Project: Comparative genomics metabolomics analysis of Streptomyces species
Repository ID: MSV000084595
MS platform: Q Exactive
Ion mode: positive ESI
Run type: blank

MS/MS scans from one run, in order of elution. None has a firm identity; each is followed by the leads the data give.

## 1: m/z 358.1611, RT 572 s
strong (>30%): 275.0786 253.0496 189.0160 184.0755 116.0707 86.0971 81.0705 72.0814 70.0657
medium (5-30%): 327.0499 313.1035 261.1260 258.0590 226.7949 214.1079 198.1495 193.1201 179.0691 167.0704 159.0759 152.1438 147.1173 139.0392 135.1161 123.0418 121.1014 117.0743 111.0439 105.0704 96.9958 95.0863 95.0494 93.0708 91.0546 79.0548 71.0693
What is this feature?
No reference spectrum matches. Formula: undetermined. Losses from the precursor: C2H7N to 313.1035. Fragments with one fitting formula: 152.1438 C10H18N+, 147.1173 C11H15+, 139.0392 C7H7O3+, 121.1014 C9H13+, 116.0707 C5H10NO2+, 105.0704 C8H9+, 95.0863 C7H11+, 95.0494 C6H7O+, 93.0708 C7H9+, 91.0546 C7H7+, 86.0971 C5H12N+, 81.0705 C6H9+, 79.0548 C6H7+, 72.0814 C4H10N+, 70.0657 C4H8N+. Often a marker: 70.0657 (proline immonium); isomers are possible.

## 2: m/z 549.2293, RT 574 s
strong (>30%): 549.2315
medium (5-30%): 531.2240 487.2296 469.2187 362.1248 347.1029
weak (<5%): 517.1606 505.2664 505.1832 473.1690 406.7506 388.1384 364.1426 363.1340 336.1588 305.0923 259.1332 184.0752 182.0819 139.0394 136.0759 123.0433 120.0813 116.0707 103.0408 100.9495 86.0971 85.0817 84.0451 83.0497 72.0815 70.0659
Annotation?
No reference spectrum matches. Formula: undetermined. Fragments with one fitting formula: 139.0394 C7H7O3+, 136.0759 C8H10NO+, 120.0813 C8H10N+, 116.0707 C5H10NO2+, 86.0971 C5H12N+, 84.0451 C4H6NO+, 83.0497 C5H7O+, 72.0815 C4H10N+, 70.0659 C4H8N+. Often a marker: 136.0759 (tyrosine immonium), 120.0813 (phenylalanine immonium), 70.0659 (proline immonium); isomers are possible.

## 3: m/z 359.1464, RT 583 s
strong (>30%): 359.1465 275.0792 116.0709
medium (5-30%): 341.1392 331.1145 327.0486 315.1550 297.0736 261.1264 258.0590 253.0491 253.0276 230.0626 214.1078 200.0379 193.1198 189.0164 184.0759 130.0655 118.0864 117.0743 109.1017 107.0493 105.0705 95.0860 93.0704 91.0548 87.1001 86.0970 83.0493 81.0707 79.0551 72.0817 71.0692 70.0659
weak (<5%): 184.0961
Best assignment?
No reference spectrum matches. Formula: undetermined. Fragments with one fitting formula: 130.0655 C9H8N+, 118.0864 C5H12NO2+, 116.0709 C5H10NO2+, 109.1017 C8H13+, 107.0493 C7H7O+, 105.0705 C8H9+, 95.0860 C7H11+, 93.0704 C7H9+, 91.0548 C7H7+, 86.0970 C5H12N+, 83.0493 C5H7O+, 81.0707 C6H9+, 70.0659 C4H8N+. Often a marker: 91.0548 (benzyl or tropylium), 70.0659 (proline immonium); isomers are possible.
